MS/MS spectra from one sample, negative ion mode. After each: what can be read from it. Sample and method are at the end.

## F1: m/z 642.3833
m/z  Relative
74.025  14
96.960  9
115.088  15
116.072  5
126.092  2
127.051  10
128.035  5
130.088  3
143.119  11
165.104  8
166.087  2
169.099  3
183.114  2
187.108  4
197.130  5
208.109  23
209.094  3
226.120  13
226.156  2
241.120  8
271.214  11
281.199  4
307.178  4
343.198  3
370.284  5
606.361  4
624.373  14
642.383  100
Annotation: Losses from the precursor: H2O to 624.373. Ion formula probably C29H52N7O9-. Energy setting: 27.5.

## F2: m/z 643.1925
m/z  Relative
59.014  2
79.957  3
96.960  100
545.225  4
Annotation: Ion formula probably C26H43O12S3-. Energy setting: 27.5.
Candidates for C26H44O12S3 [M-H]-, with the chance of each: C=CCCCC(C)C1CCC2C3CC(OS(=O)(=O)O)C4CC(OSOOO)C(OSOOO)CC4(C)C3CCC12C: 14%; CC(C)C=CC(C)C1CCC2C3CC(OS(=O)(=O)O)C4CC(OS(=O)(=O)O)C(OS(=O)(=O)O)CC4(C)C3CCC12C: 6%; C=CCCCC(C)C1CCC2C3CC(OS(=O)(=O)O)C4CC(OS(=O)(=O)O)C(OS(=O)(=O)O)CC4(C)C3CCC12C: 6%; CC(C)C=CC(C)C1CCC2C3CC(OS(=O)(=O)O)C4CC(OSOOO)C(OSOOO)CC4(C)C3CCC12C: 6%; CCC(C)C=CC(C)C1CCC2C3CC(OS(=O)(=O)O)C4C(OS(=O)(=O)O)C(OS(=O)(=O)O)CC4(C)C3CCC12C: 3%; something else: 65%

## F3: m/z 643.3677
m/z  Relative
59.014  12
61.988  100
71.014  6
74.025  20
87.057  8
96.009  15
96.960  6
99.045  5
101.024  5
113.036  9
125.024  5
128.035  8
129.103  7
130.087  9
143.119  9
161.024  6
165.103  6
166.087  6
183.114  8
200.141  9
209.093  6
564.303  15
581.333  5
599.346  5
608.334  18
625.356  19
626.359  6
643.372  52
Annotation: By mass alone: 143.119 C7H15N2O-, 130.087 C6H12NO2-, 96.009 C4H2NO2-, 74.025 C2H4NO2-, 59.014 C2H3O2-. Commonly read as 74.025 (glycinate), though other structures fit. Energy setting: 27.5.

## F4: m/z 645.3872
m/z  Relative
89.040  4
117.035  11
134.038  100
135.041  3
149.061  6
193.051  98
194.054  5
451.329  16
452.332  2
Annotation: Tentative formulas, best first: C34H53N4O8- (score 0.09, explains 90%). Energy setting: 27.5.

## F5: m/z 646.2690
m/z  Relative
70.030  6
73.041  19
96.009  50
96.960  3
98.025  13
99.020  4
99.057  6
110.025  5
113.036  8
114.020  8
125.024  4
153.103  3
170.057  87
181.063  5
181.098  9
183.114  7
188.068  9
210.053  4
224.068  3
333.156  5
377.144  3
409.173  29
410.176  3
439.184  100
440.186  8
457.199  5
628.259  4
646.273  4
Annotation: Fragments: 188.068 C6H10N3O4-, 181.098 C9H13N2O2-, 170.057 C6H8N3O3-, 98.025 C4H4NO2-, 96.009 C4H2NO2-, 73.041 C2H5N2O-. Ion formula probably C25H40N7O13-. Energy setting: 27.5.

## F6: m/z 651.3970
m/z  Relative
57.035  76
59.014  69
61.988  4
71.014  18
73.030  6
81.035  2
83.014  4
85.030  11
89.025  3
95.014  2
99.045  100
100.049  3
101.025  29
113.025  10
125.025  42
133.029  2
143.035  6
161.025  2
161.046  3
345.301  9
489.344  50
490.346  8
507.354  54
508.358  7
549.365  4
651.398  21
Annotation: Losses from the precursor: C6H10O5 to 489.344. By mass alone: 125.025 C6H5O3-, 101.025 C4H5O3-, 99.045 C5H7O2-, 59.014 C2H3O2-, 57.035 C3H5O-. Tentative formulas, best first: C32H59O13- (score 0.76, explains 89%); C36H61O6P2- (score 0.12, explains 96%); C33H55N4O9- (score 0.10, explains 95%). Energy setting: 27.5.

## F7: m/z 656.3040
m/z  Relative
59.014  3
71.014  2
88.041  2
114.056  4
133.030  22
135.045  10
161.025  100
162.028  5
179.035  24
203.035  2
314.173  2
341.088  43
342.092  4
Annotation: Tentative formulas, best first: C30H46N3O13- (score 0.12, explains 93%). Energy setting: 27.5.

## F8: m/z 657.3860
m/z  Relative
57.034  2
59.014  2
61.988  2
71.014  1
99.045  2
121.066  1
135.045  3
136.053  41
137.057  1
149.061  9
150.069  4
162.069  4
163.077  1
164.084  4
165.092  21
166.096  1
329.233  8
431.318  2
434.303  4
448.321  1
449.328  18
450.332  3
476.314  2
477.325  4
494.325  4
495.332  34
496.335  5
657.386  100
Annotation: C34H57O12-; most likely C34H58O12 as [M-H]-. No structure assigned. Energy setting: 27.5.

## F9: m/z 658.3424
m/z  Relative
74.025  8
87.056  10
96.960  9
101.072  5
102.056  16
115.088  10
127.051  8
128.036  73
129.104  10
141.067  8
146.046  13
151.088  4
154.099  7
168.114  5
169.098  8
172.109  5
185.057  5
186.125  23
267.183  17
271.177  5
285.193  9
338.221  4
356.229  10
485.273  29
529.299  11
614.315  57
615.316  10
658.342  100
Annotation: Losses from the precursor: C5H7NO3 to 529.299. By mass alone: 146.046 C5H8NO4-, 129.104 C6H13N2O-, 128.036 C5H6NO3-, 115.088 C5H11N2O-, 102.056 C4H8NO2-. Energy setting: 27.5.

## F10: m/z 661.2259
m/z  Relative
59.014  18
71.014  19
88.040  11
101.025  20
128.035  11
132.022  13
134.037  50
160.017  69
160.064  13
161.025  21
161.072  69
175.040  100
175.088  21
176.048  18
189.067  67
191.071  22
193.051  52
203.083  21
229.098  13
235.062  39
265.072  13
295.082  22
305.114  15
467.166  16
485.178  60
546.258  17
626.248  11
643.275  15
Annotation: By mass alone: 128.035 C5H6NO3-, 101.025 C4H5O3-, 88.040 C3H6NO2-, 71.014 C3H3O2-, 59.014 C2H3O2-. Tentative formulas, best first: C31H37N2O14- (score 0.33, explains 92%). Energy setting: 27.5.

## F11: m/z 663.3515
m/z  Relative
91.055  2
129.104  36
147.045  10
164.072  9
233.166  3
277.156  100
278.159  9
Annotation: By mass alone: 129.104 C6H13N2O-. Tentative formulas, best first: C35H55N2O6S2- (score 0.15, explains 94%). Energy setting: 27.5.

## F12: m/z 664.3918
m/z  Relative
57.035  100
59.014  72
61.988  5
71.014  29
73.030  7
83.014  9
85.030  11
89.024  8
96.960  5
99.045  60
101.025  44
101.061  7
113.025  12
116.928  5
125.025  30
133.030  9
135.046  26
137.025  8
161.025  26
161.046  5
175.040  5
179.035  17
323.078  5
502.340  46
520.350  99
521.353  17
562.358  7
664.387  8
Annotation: Losses from the precursor: C6H10O5 to 502.340. Ion formula probably C32H58NO13-. Energy setting: 27.5.

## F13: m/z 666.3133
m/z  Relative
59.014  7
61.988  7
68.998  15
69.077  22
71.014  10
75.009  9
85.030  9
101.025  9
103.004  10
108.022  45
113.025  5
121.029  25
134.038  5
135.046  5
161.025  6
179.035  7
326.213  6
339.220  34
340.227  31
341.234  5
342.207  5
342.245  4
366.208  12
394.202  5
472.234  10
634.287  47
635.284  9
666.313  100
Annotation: Losses from the precursor: CH4O to 634.287, C12H20O10 to 342.207. Fragments: 634.287 C32H44NO12-, 366.208 C23H28NO3-, 121.029 C7H5O2-, 103.004 C3H3O4-, 71.014 C3H3O2-, 68.998 C3HO2-. Ion formula probably C33H48NO13-. Energy setting: 27.5.

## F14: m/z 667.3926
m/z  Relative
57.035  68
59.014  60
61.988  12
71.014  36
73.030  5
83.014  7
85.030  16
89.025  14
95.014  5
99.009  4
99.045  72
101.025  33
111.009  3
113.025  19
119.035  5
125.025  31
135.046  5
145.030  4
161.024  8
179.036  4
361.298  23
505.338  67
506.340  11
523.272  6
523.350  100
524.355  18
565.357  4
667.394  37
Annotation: By mass alone: 101.025 C4H5O3-, 99.045 C5H7O2-, 71.014 C3H3O2-, 59.014 C2H3O2-, 57.035 C3H5O-. Tentative formulas, best first: C33H55N4O10- (score 0.23, explains 100%). Energy setting: 27.5.

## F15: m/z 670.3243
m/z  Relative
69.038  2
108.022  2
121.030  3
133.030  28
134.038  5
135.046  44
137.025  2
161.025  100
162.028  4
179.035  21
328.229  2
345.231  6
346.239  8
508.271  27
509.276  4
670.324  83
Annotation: Losses from the precursor: C6H10O5 to 508.271. Tentative formulas, best first: C36H48NO11- (score 0.64, explains 89%). If right, neutral C36H49NO11, [M-H]-. Assuming C36H48NO11-: fragments: 161.025 C9H5O3-, 135.046 C8H7O2-, 133.030 C8H5O2-. Energy setting: 27.5.

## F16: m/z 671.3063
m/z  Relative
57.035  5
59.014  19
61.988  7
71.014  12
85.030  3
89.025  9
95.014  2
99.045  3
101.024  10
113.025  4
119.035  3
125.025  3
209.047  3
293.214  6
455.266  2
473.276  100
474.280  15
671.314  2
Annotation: By mass alone: 101.024 C4H5O3-, 89.025 C3H5O3-, 71.014 C3H3O2-, 59.014 C2H3O2-, 57.035 C3H5O-. Energy setting: 27.5.

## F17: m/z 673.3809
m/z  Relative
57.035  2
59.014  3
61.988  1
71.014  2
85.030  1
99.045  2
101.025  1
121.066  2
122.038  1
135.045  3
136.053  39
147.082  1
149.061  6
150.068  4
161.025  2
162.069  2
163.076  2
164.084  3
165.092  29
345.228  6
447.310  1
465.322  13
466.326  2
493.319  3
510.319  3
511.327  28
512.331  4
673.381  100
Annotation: Ion formula probably C34H57O13-. Energy setting: 27.5.

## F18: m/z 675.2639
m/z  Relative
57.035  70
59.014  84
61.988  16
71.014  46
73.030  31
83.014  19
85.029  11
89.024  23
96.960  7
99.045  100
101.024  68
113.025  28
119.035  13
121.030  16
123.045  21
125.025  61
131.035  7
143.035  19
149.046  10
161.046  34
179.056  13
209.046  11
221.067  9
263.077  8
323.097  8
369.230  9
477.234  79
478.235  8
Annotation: By mass alone: 125.025 C6H5O3-, 101.024 C4H5O3-, 99.045 C5H7O2-, 59.014 C2H3O2-, 57.035 C3H5O-. Tentative formulas, best first: C34H43O14- (score 0.18, explains 93%). Energy setting: 27.5.

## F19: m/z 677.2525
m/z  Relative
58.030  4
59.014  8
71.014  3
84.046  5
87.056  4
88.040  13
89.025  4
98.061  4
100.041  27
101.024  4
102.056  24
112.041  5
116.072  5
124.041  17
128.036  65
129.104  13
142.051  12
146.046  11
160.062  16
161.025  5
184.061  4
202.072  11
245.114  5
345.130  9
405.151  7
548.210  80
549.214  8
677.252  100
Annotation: Losses from the precursor: C5H7NO3 to 548.210. Peaks explained: 548.210 C22H34N3O13-, 128.036 C5H6NO3-, 102.056 C4H8NO2-, 100.041 C4H6NO2-. Ion formula probably C27H41N4O16-. Energy setting: 27.5.
